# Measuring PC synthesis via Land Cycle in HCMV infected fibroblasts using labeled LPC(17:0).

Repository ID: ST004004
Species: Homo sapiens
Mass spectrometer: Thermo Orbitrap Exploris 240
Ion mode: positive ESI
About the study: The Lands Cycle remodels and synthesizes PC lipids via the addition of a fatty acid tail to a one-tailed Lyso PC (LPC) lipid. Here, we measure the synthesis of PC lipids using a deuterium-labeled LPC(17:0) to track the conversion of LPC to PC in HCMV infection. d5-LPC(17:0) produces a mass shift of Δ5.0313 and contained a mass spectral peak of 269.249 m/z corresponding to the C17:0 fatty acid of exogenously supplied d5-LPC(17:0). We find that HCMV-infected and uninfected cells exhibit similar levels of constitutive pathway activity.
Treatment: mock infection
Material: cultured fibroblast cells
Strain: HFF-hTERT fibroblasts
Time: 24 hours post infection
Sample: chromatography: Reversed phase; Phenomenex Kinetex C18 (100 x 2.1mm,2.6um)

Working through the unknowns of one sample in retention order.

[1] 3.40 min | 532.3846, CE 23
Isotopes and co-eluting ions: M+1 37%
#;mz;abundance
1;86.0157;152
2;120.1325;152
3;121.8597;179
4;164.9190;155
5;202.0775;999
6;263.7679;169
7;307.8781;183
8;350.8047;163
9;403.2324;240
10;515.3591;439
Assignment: Tentatively CC(C)(C)CC(C)(C)c1ccc(OCCOCCOCCOCCOCCOCCOCCO)cc1 (C28H50O8, [M+NH4]+). This scan alone may not settle the call.
Structure candidates for C28H50O8 [M+NH4]+, most likely first: CC(C)(C)CC(C)(C)c1ccc(OCCOCCOCCOCCOCCOCCOCCO)cc1: 0.68 | CCCCCC(C)(C)c1ccc(OCCOCCOCCOCCOCCOCCOCCO)cc1: 0.03 | something else: 0.29
Fragment ions: 515.3591 C28H51O8+ (loss of NH3) | 403.2324 C20H35O8+ (loss of C8H19N) | 202.0775 C16H10+•

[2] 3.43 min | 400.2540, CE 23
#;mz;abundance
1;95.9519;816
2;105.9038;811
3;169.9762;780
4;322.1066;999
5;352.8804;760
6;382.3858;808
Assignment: Tentative composition C18H40O7P+. The selected precursor is its M+1 isotope peak. The spectrum may be mixed.

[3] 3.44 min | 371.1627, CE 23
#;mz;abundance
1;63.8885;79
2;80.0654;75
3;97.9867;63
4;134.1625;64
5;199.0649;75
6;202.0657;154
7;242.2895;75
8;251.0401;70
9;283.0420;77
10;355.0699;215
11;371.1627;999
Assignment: Reads as siloxane background ion. This scan alone may not settle the call. The spectrum may be mixed.

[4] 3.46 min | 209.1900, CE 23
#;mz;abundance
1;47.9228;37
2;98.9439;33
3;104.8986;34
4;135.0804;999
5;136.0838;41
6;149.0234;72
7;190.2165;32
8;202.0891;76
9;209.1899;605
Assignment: Tentative composition C14H25O+. This scan alone may not settle the call. The spectrum may be mixed.

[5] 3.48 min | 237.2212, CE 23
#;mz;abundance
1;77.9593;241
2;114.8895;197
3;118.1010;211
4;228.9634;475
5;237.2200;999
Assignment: Tentative composition C16H29O+. The spectrum may be mixed.

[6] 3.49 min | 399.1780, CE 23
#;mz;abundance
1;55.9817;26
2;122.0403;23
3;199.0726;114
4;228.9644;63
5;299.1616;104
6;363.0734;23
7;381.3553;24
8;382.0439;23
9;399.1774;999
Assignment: Tentative composition C21H28NaO6+. This scan alone may not settle the call. The spectrum may be mixed.
Fragment ions: 399.1774 C21H28NaO6+ (precursor) | 299.1616 C17H24NaO3+ (loss of C4H4O3) | 199.0726 C11H12NaO2+

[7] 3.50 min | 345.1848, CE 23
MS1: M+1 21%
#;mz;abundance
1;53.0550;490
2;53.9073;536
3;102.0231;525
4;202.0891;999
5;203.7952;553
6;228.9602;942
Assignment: Composition C24H25O2+; not identified further. This scan alone may not settle the call. Some main peaks are unassigned, so the spectrum may be mixed.

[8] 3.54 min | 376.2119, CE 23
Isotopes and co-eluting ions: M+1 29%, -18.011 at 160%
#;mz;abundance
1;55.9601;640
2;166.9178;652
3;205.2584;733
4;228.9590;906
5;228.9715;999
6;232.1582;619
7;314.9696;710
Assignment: Tentative composition C21H30NO5+. Some main peaks are unassigned, so the spectrum may be mixed.

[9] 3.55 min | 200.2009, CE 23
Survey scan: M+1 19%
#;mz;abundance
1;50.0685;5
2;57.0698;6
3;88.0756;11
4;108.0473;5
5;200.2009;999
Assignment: C12H26NO+; most likely C12H25NO as [M+H]+. No structure assigned.
Structure candidates for C12H25NO [M+H]+, most likely first: Dodecanamide, CCCCCCCCCCCC(N)=O: 0.41 | something else: 0.59
Fragment ions: 200.2009 C12H26NO+ (precursor) | 88.0756 C4H10NO+ (loss of C8H16) | 57.0698 C4H9+ (loss of C8H17NO)

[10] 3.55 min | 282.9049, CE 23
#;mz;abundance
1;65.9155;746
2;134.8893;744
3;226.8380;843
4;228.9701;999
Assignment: Tentative composition C8H5KO3PS2+. The spectrum may be mixed.

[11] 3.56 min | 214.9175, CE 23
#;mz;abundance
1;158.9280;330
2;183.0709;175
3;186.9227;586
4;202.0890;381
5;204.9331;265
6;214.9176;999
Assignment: Tentative composition C5HClNaO4S+. This scan alone may not settle the call.
Fragment ions: 214.9176 C5HClNaO4S+ (precursor) | 186.9227 C4HClNaO3S+ (loss of CO) | 158.9280 C3HClNaO2S+ (loss of C2O2)

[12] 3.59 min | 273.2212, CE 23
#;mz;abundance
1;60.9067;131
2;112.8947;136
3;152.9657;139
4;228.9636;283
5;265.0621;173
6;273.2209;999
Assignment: Tentative composition C19H29O+. This scan alone may not settle the call. The spectrum may be mixed.

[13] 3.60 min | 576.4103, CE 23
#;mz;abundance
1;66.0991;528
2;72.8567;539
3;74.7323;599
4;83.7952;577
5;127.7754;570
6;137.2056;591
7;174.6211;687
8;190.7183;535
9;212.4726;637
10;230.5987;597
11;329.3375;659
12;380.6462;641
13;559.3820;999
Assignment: Composition C30H58NO9+; not identified further. This scan alone may not settle the call. Some main peaks are unassigned, so the spectrum may be mixed.

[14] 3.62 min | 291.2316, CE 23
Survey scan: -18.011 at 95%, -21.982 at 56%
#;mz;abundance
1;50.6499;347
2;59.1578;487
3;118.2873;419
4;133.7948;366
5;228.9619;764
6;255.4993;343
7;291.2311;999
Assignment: Tentative composition C19H31O2+. This scan alone may not settle the call. Some main peaks are unassigned, so the spectrum may be mixed.

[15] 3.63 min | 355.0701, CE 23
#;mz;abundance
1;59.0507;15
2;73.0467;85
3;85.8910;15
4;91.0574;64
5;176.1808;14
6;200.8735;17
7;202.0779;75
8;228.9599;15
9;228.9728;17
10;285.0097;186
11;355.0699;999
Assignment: Reads as siloxane background ion.
